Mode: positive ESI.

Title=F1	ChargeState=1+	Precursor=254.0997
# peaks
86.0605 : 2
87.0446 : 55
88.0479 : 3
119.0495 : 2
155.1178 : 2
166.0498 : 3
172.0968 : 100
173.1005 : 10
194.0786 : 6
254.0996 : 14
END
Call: [M+Na]+ of C10H17NO5; best candidate, uncertain: 2-[acetyl(2-acetyloxyethyl)amino]ethyl acetate, CC(=O)OCCN(CCOC(C)=O)C(C)=O. (p = 0.64). Elutes at 123 s.
Peaks: 87.0446 = C4H7O2+ loss of C6H10NNaO3 | 172.0968 = C8H14NO3+ loss of C2H3NaO2 | 194.0786 = C8H13NNaO3+ loss of C2H4O2 | 254.0996 = C10H17NNaO5+ precursor
Chance of each structure for C10H17NO5 [M+Na]+: 2-[acetyl(2-acetyloxyethyl)amino]ethyl acetate, CC(=O)OCCN(CCOC(C)=O)C(C)=O (64%) | other (36%)

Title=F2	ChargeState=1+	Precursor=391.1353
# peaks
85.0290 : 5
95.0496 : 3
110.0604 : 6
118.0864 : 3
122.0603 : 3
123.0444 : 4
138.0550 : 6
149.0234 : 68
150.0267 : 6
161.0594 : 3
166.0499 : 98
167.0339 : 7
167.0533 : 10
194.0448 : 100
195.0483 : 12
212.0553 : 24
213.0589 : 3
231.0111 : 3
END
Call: [M+NH4]+ of C15H19NO10; probably DIMBOA + O-Hex, COc1ccc2c(c1)OC(OC1OC(CO)C(O)C(O)C1O)C(=O)N2O or a near isomer. Likely class: Organooxygen compounds. (p = 0.89). Elutes at 124 s.
Peaks: 85.0290 = C4H5O2+ | 110.0604 = C6H8NO+ | 123.0444 = C7H7O2+ | 138.0550 = C7H8NO2+ | 149.0234 = C8H5O3+ | 166.0499 = C8H8NO3+ | 167.0339 = C8H7O4+ | 194.0448 = C9H8NO4+ loss of C6H15NO6 | 212.0553 = C9H10NO5+ loss of C6H13NO5
Chance of each structure for C15H19NO10 [M+NH4]+: DIMBOA + O-Hex, COc1ccc2c(c1)OC(OC1OC(CO)C(O)C(O)C1O)C(=O)N2O (89%) | other (11%)

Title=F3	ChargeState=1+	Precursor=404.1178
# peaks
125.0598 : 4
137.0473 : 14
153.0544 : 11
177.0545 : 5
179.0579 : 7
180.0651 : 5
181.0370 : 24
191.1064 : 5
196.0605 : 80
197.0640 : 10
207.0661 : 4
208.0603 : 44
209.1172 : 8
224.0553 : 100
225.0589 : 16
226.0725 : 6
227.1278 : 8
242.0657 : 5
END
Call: Tentatively COc1ccc2c(c1OC)OC(OC1OC(CO)C(O)C(O)C1O)C(=O)N2O or a related isomer (C16H21NO11, [M+H]+). (p = 0.56). Elutes at 124 s.
Peaks: 137.0473 = C7H7NO2+• | 153.0544 = C8H9O3+ | 177.0545 = C10H9O3+ | 180.0651 = C9H10NO3+ | 181.0370 = C8H7NO4+• | 191.1064 = C12H15O2+ | 196.0605 = C9H10NO4+ | 207.0661 = C11H11O4+ loss of C5H11NO7 | 208.0603 = C10H10NO4+ loss of C6H12O7 | 209.1172 = C12H17O3+ loss of C4H5NO8 | 224.0553 = C10H10NO5+ loss of C6H12O6 | 227.1278 = C12H19O4+ loss of C4H3NO7 | 242.0657 = C10H12NO6+ loss of C6H10O5
Chance of each structure for C16H21NO11 [M+H]+: COc1ccc2c(c1OC)OC(OC1OC(CO)C(O)C(O)C1O)C(=O)N2O (56%) | COc1cc2c(cc1OC)N(O)C(=O)C(OC1OC(CO)C(O)C(O)C1O)O2 (in silico) (3%) | other (41%)

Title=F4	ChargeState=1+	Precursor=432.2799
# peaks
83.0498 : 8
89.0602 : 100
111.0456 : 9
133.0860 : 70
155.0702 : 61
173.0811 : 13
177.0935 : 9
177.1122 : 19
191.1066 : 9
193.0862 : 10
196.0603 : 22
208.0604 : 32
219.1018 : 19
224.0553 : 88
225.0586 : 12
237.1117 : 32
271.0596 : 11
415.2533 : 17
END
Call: The ion is C18H42NO10+. This scan alone may not settle the call. (p = 0.91). Elutes at 127 s.
Peaks: 83.0498 = C5H7O+ | 89.0602 = C4H9O2+ | 133.0860 = C6H13O3+ | 155.0702 = C8H11O3+ | 173.0811 = C8H13O4+ | 177.1122 = C8H17O4+ | 191.1066 = C12H15O2+ | 193.0862 = C11H13O3+ | 196.0603 = C9H10NO4+ | 219.1018 = C13H15O3+ | 237.1117 = C13H17O4+ loss of C5H25NO6 | 415.2533 = C18H39O10+ loss of NH3

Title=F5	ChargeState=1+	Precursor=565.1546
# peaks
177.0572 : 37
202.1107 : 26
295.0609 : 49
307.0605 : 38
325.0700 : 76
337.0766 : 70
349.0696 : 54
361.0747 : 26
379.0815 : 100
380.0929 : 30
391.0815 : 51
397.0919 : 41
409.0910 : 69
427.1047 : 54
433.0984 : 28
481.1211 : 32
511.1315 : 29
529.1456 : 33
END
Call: The ion is C26H29O14+. Elutes at 127 s.

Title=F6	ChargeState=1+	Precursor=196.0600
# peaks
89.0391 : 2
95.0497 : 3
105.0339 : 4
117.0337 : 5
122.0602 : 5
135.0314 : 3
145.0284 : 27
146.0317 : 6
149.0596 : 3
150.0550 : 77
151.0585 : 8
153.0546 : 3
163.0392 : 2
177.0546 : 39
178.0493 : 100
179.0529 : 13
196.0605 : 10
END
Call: Tentative composition C9H10NO4+. (p = 0.57). Elutes at 128 s.
Peaks: 105.0339 = C7H5O+ loss of C2H5NO3 | 117.0337 = C8H5O+ loss of CH5NO3 | 122.0602 = C7H8NO+ loss of C2H2O3 | 150.0550 = C8H8NO2+ loss of CH2O2 | 178.0493 = C9H8NO3+ loss of H2O | 196.0605 = C9H10NO4+ precursor

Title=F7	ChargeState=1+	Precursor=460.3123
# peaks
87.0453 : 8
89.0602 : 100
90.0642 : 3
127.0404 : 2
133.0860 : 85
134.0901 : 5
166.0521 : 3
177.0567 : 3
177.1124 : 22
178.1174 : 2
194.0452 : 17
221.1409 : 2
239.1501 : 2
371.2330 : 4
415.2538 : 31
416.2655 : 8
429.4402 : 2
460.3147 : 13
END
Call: [M+NH4]+ of C20H42O10; best candidate, uncertain: PEG-10EO, CCOCCOCCOCCOCCOCCOCCOCCOCCOCCO. Likely class: Organooxygen compounds. (p = 0.54). Elutes at 129 s.
Peaks: 89.0602 = C4H9O2+ | 133.0860 = C6H13O3+ | 177.1124 = C8H17O4+ | 415.2538 = C18H39O10+ loss of C2H7N | 460.3147 = C20H46NO10+ precursor
Chance of each structure for C20H42O10 [M+NH4]+: PEG-10EO, CCOCCOCCOCCOCCOCCOCCOCCOCCOCCO (54%) | other (46%)

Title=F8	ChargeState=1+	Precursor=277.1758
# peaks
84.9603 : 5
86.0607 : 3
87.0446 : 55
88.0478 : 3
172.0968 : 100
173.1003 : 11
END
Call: Tentative composition C12H25N2O5+. (p = 0.90). Elutes at 130 s.
Peaks: 87.0446 = C4H7O2+ loss of C8H18N2O3 | 172.0968 = C8H14NO3+ loss of C4H11NO2

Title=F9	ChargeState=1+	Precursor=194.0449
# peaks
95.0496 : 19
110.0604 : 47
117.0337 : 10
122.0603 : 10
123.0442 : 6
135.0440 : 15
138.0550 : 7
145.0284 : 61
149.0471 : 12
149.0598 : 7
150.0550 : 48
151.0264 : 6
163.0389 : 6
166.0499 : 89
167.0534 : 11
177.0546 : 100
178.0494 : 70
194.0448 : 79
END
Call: The ion is C9H8NO4+. Elutes at 130 s.

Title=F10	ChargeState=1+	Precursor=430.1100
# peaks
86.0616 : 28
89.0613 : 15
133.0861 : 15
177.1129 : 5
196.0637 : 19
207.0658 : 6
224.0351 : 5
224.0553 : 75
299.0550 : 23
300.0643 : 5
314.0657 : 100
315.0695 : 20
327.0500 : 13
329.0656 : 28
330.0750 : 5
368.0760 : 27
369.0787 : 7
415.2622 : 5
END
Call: By mass alone: 133.0861 C6H13O3+. Candidate ion formulas, none certain: C17H24N3O6S2+ 0.38. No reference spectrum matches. Elutes at 132 s.

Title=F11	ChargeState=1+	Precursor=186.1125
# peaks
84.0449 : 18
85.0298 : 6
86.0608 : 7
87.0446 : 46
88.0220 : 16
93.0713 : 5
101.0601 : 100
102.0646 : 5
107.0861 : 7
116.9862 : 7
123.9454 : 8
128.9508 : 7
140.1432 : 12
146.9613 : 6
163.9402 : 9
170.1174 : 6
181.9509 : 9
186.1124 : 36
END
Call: Tentative composition C9H16NO3+. (p = 0.78). Elutes at 132 s.
Peaks: 84.0449 = C4H6NO+ loss of C5H10O2 | 86.0608 = C4H8NO+ loss of C5H8O2 | 87.0446 = C4H7O2+ loss of C5H9NO | 101.0601 = C5H9O2+ loss of C4H7NO | 107.0861 = C8H11+ loss of CH5NO3 | 186.1124 = C9H16NO3+ precursor

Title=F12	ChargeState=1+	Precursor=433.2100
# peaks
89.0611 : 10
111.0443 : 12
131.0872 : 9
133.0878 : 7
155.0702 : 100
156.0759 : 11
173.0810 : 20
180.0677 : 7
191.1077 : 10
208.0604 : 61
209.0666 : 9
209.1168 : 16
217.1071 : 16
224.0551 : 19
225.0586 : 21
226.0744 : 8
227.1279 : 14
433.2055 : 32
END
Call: By mass alone: 155.0702 C8H11O3+, 111.0443 C6H7O2+. Formula: undetermined. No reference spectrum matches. Elutes at 133 s.

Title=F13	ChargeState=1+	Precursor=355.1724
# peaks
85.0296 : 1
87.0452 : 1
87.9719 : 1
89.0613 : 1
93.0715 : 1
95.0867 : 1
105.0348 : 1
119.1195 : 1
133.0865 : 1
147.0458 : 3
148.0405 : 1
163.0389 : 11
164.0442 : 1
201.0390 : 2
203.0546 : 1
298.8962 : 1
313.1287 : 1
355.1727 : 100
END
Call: Ion C16H28NaO7+, likely [M+Na]+ of C16H28O7; structure open. (p = 0.84). Elutes at 134 s.
Peaks: 87.0452 = C4H7O2+ | 95.0867 = C7H11+ | 133.0865 = C6H13O3+ | 163.0389 = C9H7O3+ loss of C7H21NaO4 | 201.0390 = C8H9O6+ loss of C8H19NaO | 203.0546 = C8H11O6+ loss of C8H17NaO | 355.1727 = C16H28NaO7+ precursor

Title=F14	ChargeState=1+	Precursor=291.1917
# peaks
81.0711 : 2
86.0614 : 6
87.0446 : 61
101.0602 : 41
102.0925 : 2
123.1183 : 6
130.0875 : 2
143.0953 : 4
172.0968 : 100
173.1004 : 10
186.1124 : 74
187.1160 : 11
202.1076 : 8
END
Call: Candidate ion formulas, none certain: C13H27N2O5+ 0.66. Top candidate: [M+H]+ of C13H26N2O5. Under C13H27N2O5+: fragments: 202.1076 C9H16NO4+, 186.1124 C9H16NO3+, 172.0968 C8H14NO3+, 101.0602 C5H9O2+, 87.0446 C4H7O2+. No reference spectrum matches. Elutes at 135 s.

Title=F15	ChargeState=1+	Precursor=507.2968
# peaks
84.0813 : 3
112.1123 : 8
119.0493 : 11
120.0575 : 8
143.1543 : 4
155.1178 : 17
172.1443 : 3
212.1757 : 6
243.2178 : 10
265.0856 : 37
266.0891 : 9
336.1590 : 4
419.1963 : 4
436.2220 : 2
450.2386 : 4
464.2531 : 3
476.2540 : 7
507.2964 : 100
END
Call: By mass alone: 172.1443 C8H18N3O+, 155.1178 C8H15N2O+, 143.1543 C8H19N2+, 112.1123 C7H14N+, 84.0813 C5H10N+. Candidate ion formulas, none certain: C29H39N4O4+ 0.13. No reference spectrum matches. Elutes at 136 s.

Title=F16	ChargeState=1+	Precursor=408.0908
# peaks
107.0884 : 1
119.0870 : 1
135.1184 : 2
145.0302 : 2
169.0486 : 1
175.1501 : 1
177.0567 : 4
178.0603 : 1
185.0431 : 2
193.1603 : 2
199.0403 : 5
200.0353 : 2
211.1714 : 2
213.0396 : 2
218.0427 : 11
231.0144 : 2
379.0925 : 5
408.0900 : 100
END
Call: Tentative composition C16H19NNaO10+. This scan alone may not settle the call. (p = 0.70). Elutes at 137 s.
Peaks: 185.0431 = C6H10NaO5+ | 199.0403 = C12H7O3+ | 200.0353 = C11H6NO3+ | 213.0396 = C9H9O6+ loss of C7H10NNaO4 | 218.0427 = C9H9NNaO4+ loss of C7H10O6 | 231.0144 = C8H7O8+ loss of C8H12NNaO2 | 408.0900 = C16H19NNaO10+ precursor

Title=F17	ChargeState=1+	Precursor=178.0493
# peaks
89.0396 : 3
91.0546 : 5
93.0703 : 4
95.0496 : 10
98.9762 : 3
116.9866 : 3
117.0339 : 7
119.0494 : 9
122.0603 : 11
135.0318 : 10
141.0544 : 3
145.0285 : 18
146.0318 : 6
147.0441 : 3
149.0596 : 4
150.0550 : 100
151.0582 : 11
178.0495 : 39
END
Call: Ion C9H8NO3+, likely [M+H]+ of C9H7NO3; structure open. (p = 0.80). Elutes at 137 s.
Peaks: 91.0546 = C7H7+ loss of C2HNO3 | 95.0496 = C6H7O+ loss of C3HNO2 | 117.0339 = C8H5O+ loss of CH3NO2 | 119.0494 = C8H7O+ loss of CHNO2 | 122.0603 = C7H8NO+ loss of C2O2 | 150.0550 = C8H8NO2+ loss of CO | 178.0495 = C9H8NO3+ precursor
Chance of each structure for C9H7NO3 [M+H]+: 5-Methoxyisatin, COc1ccc2c(c1)C(=O)C(=O)N2 (18%) | other (82%)

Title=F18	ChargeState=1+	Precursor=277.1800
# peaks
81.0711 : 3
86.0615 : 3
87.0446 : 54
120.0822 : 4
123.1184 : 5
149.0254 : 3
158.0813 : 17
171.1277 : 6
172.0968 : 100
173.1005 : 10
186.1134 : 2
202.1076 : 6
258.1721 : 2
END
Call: By mass alone: 87.0446 C4H7O2+. Formula: undetermined. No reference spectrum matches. Elutes at 137 s.

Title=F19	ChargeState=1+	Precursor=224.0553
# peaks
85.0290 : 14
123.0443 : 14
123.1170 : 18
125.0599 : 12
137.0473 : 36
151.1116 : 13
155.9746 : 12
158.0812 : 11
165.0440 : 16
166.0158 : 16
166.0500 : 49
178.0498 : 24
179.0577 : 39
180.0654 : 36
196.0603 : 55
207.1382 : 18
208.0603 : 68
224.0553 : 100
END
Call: The ion is C10H10NO5+. (p = 0.98). Elutes at 138 s.
Peaks: 85.0290 = C4H5O2+ loss of C6H5NO3 | 123.0443 = C7H7O2+ loss of C3H3NO3 | 125.0599 = C7H9O2+ loss of C3HNO3 | 137.0473 = C7H7NO2+• | 166.0500 = C8H8NO3+ loss of C2H2O2 | 178.0498 = C9H8NO3+ loss of CH2O2 | 179.0577 = C9H9NO3+• | 180.0654 = C9H10NO3+ loss of CO2 | 196.0603 = C9H10NO4+ loss of CO | 224.0553 = C10H10NO5+ precursor

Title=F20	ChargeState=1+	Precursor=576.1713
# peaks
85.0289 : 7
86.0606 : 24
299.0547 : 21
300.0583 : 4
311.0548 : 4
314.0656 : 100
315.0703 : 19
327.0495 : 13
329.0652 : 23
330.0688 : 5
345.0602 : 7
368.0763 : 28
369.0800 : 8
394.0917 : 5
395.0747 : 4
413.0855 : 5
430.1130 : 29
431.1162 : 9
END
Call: Tentative composition C27H30NO13+. Another ion of the same compound would help confirm this. (p = 0.58). Elutes at 138 s.
Peaks: 85.0289 = C4H5O2+ | 86.0606 = C4H8NO+ | 299.0547 = C16H11O6+ | 314.0656 = C16H12NO6+ | 327.0495 = C17H11O7+ | 329.0652 = C17H13O7+ | 345.0602 = C17H13O8+ | 368.0763 = C19H14NO7+ | 394.0917 = C21H16NO7+ loss of C6H14O6 | 430.1130 = C21H20NO9+ loss of C6H10O4

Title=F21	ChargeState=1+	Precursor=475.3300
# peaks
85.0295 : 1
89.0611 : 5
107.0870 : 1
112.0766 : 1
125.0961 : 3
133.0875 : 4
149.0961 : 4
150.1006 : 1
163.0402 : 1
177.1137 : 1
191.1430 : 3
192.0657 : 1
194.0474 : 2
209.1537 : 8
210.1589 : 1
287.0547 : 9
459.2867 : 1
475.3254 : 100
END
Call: By mass alone: 149.0961 C10H13O+, 125.0961 C8H13O+. Formula: undetermined. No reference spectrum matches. Elutes at 140 s.

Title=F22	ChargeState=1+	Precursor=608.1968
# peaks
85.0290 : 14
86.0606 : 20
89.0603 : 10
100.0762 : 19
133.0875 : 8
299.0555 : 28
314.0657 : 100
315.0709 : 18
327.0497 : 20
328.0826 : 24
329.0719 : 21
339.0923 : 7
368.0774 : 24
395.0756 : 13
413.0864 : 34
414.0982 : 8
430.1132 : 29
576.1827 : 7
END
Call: Ion C28H34NO14+, likely [M+H]+ of C28H33NO14; structure open. This scan alone may not settle the call. (p = 0.85). Elutes at 140 s.
Peaks: 85.0290 = C4H5O2+ | 86.0606 = C4H8NO+ | 89.0603 = C4H9O2+ | 100.0762 = C5H10NO+ | 299.0555 = C16H11O6+ | 314.0657 = C16H12NO6+ | 327.0497 = C17H11O7+ | 328.0826 = C17H14NO6+ | 329.0719 = C10H17O12+ | 339.0923 = C12H19O11+ | 368.0774 = C19H14NO7+ | 413.0864 = C21H17O9+ loss of C7H17NO5 | 430.1132 = C21H20NO9+ loss of C7H14O5

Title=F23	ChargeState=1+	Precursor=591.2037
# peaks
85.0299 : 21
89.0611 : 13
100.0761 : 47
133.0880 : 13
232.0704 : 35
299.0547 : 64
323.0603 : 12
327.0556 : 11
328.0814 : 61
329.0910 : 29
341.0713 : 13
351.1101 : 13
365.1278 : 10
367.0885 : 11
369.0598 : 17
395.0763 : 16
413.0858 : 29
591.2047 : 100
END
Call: Tentative composition C27H36NaO13+. This scan alone may not settle the call. Elutes at 140 s.

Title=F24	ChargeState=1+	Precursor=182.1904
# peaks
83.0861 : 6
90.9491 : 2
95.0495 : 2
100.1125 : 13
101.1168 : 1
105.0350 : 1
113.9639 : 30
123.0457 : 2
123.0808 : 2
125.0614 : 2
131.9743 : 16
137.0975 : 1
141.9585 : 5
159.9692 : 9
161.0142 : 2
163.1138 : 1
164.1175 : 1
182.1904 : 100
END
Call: The ion is C12H24N+. Elutes at 141 s.

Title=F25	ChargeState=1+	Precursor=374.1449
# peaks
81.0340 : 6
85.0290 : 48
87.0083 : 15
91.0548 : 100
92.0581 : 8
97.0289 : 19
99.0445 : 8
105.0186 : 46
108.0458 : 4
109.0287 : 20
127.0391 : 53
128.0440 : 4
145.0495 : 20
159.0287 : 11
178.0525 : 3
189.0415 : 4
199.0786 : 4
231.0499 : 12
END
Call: Tentatively O=C(O)CC(=O)OCC1OC(OCc2ccccc2)C(O)C(O)C1O or a related isomer (C16H20O9, [M+NH4]+). Likely class: Organooxygen compounds. (p = 0.56). Elutes at 141 s.
Peaks: 81.0340 = C5H5O+ | 85.0290 = C4H5O2+ | 87.0083 = C3H3O3+ | 91.0548 = C7H7+ | 97.0289 = C5H5O2+ | 99.0445 = C5H7O2+ | 105.0186 = C3H5O4+ | 109.0287 = C6H5O2+ | 127.0391 = C6H7O3+ | 145.0495 = C6H9O4+ | 159.0287 = C6H7O5+ | 231.0499 = C9H11O7+ loss of C7H13NO2
Chance of each structure for C16H20O9 [M+NH4]+: O=C(O)CC(=O)OCC1OC(OCc2ccccc2)C(O)C(O)C1O (56%) | other (44%)

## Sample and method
Sample origin: Zea mays
Instrument: Q-Exactive
Sample: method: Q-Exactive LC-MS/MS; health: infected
Data set: 3D-Maize I
